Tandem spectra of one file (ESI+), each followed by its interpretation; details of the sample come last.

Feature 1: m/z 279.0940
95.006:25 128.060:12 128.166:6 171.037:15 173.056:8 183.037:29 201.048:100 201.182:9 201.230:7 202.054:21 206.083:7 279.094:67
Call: Tentatively Triphenylphosphine oxide, O=P(c1ccccc1)(c1ccccc1)c1ccccc1 (C18H15OP, [M+H]+). Likely class: Benzene and substituted derivatives. This scan alone may not settle the call. It comes off at 0.7 min. Energy setting: 15.
Annotated peaks: 279.094 C18H16OP+ (precursor) | 201.048 C12H10OP+
Structure candidates for C18H15OP [M+H]+, most likely first: Triphenylphosphine oxide, O=P(c1ccccc1)(c1ccccc1)c1ccccc1 (0.67) | something else (0.33)

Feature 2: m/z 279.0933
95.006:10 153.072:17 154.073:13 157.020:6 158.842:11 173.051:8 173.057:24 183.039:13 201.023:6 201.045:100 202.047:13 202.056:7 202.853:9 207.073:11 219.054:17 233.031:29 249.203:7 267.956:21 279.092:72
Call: [M+H]+ of C18H15OP, probably Triphenylphosphine oxide, O=P(c1ccccc1)(c1ccccc1)c1ccccc1. It comes off at 0.8 min. Energy setting: 15.

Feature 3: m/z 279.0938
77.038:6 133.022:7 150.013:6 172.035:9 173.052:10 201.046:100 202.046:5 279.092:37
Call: [M+H]+ of C18H15OP, probably Triphenylphosphine oxide, O=P(c1ccccc1)(c1ccccc1)c1ccccc1. Likely class: Benzene and substituted derivatives. It comes off at 0.7 min. Energy setting: 15.
Annotated peaks: 279.092 C18H16OP+ (precursor) | 201.046 C12H10OP+
Structure candidates for C18H15OP [M+H]+, most likely first: Triphenylphosphine oxide, O=P(c1ccccc1)(c1ccccc1)c1ccccc1 (0.71) | something else (0.29)

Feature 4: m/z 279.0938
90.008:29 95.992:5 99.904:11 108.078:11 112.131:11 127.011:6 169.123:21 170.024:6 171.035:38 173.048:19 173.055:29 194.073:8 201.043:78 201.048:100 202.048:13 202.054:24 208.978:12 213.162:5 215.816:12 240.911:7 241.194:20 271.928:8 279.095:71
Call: Composition C18H16OP+; not identified further. This scan alone may not settle the call. Much of the strong signal is not assigned to this ion. It comes off at 0.7 min. Energy setting: 15.

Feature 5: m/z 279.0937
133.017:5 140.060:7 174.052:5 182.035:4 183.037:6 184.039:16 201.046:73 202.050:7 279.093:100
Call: [M+H]+ of C18H15OP, probably Triphenylphosphine oxide, O=P(c1ccccc1)(c1ccccc1)c1ccccc1. Likely class: Benzene and substituted derivatives. This scan alone may not settle the call. It comes off at 0.7 min. Energy setting: 15.
Annotated peaks: 279.093 C18H16OP+ (precursor) | 201.046 C12H10OP+
Structure candidates for C18H15OP [M+H]+, most likely first: Triphenylphosphine oxide, O=P(c1ccccc1)(c1ccccc1)c1ccccc1 (0.81) | something else (0.19)

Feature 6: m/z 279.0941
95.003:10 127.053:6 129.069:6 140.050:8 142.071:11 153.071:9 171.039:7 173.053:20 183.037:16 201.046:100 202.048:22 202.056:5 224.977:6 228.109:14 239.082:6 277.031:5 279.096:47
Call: [M+H]+ of C18H15OP, probably Triphenylphosphine oxide, O=P(c1ccccc1)(c1ccccc1)c1ccccc1. Likely class: Benzene and substituted derivatives. This scan alone may not settle the call. It comes off at 0.6 min. Energy setting: 15.
Annotated peaks: 201.046 C12H10OP+
Structure candidates for C18H15OP [M+H]+, most likely first: Triphenylphosphine oxide, O=P(c1ccccc1)(c1ccccc1)c1ccccc1 (0.83) | something else (0.17)

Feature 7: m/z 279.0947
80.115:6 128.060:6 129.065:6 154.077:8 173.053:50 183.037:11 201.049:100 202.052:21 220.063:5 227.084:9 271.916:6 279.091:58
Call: Composition C18H16OP+; not identified further. This scan alone may not settle the call. It comes off at 0.7 min. Energy setting: 15.

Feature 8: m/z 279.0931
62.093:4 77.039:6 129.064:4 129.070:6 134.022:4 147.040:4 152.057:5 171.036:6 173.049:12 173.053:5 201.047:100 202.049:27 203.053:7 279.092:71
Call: Tentatively Triphenylphosphine oxide, O=P(c1ccccc1)(c1ccccc1)c1ccccc1 (C18H15OP, [M+H]+). Likely class: Benzene and substituted derivatives. It comes off at 0.7 min. Energy setting: 15.
Annotated peaks: 279.092 C18H16OP+ (precursor) | 201.047 C12H10OP+
Structure candidates for C18H15OP [M+H]+, most likely first: Triphenylphosphine oxide, O=P(c1ccccc1)(c1ccccc1)c1ccccc1 (0.69) | something else (0.31)

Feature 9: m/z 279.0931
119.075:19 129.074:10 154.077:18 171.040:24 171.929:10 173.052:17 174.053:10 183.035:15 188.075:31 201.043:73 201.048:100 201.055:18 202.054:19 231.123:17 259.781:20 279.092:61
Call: Composition C18H16OP+; not identified further. It comes off at 0.7 min. Energy setting: 15.

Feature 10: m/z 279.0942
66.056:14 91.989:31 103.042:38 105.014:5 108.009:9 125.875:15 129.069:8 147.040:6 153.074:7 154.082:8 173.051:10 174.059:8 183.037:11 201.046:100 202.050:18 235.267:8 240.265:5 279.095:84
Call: [M+H]+ of C18H15OP: Triphenylphosphine oxide, O=P(c1ccccc1)(c1ccccc1)c1ccccc1. It comes off at 0.6 min. Energy setting: 15.

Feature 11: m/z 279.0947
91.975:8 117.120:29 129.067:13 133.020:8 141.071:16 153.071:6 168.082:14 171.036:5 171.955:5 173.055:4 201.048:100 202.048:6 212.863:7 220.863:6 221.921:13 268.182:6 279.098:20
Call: Composition C18H16OP+; not identified further. It comes off at 0.7 min. Energy setting: 15.

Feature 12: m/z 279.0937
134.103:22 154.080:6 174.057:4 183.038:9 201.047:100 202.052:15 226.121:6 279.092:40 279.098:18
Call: [M+H]+ of C18H15OP, probably Triphenylphosphine oxide, O=P(c1ccccc1)(c1ccccc1)c1ccccc1. Likely class: Benzene and substituted derivatives. This scan alone may not settle the call. It comes off at 0.7 min. Energy setting: 15.
Annotated peaks: 279.092 C18H16OP+ (precursor) | 201.047 C12H10OP+
Structure candidates for C18H15OP [M+H]+, most likely first: Triphenylphosphine oxide, O=P(c1ccccc1)(c1ccccc1)c1ccccc1 (0.83) | something else (0.17)

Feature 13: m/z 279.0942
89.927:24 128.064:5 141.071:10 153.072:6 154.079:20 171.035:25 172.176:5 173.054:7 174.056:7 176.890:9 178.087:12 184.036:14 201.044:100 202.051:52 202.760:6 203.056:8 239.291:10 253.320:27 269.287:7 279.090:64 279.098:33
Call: [M+H]+ of C18H15OP, probably Triphenylphosphine oxide, O=P(c1ccccc1)(c1ccccc1)c1ccccc1. Likely class: Benzene and substituted derivatives. This scan alone may not settle the call. It comes off at 0.6 min. Energy setting: 15.
Annotated peaks: 279.090 C18H16OP+ (precursor) | 201.044 C12H10OP+
Structure candidates for C18H15OP [M+H]+, most likely first: Triphenylphosphine oxide, O=P(c1ccccc1)(c1ccccc1)c1ccccc1 (0.83) | something else (0.17)

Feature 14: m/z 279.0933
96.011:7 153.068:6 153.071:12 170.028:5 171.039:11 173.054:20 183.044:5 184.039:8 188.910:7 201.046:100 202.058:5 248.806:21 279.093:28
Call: [M+H]+ of C18H15OP, probably Triphenylphosphine oxide, O=P(c1ccccc1)(c1ccccc1)c1ccccc1. Likely class: Benzene and substituted derivatives. This scan alone may not settle the call. It comes off at 0.8 min. Energy setting: 15.
Annotated peaks: 279.093 C18H16OP+ (precursor) | 201.046 C12H10OP+
Structure candidates for C18H15OP [M+H]+, most likely first: Triphenylphosphine oxide, O=P(c1ccccc1)(c1ccccc1)c1ccccc1 (0.84) | something else (0.16)

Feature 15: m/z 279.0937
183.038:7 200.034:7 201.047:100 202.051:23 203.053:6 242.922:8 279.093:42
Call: Tentatively Triphenylphosphine oxide, O=P(c1ccccc1)(c1ccccc1)c1ccccc1 (C18H15OP, [M+H]+). Likely class: Benzene and substituted derivatives. This scan alone may not settle the call. It comes off at 0.7 min. Energy setting: 15.
Annotated peaks: 279.093 C18H16OP+ (precursor) | 201.047 C12H10OP+
Structure candidates for C18H15OP [M+H]+, most likely first: Triphenylphosphine oxide, O=P(c1ccccc1)(c1ccccc1)c1ccccc1 (0.58) | something else (0.42)

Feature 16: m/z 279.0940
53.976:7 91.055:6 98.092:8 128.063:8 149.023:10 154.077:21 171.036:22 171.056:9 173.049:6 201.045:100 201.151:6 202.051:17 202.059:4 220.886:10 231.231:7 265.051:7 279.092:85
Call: [M+H]+ of C18H15OP, probably Triphenylphosphine oxide, O=P(c1ccccc1)(c1ccccc1)c1ccccc1. Likely class: Benzene and substituted derivatives. This scan alone may not settle the call. It comes off at 0.6 min. Energy setting: 15.
Annotated peaks: 279.092 C18H16OP+ (precursor) | 201.045 C12H10OP+
Structure candidates for C18H15OP [M+H]+, most likely first: Triphenylphosphine oxide, O=P(c1ccccc1)(c1ccccc1)c1ccccc1 (0.78) | something else (0.22)

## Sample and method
Mass spectrometer: Waters SYNAPT G2-S
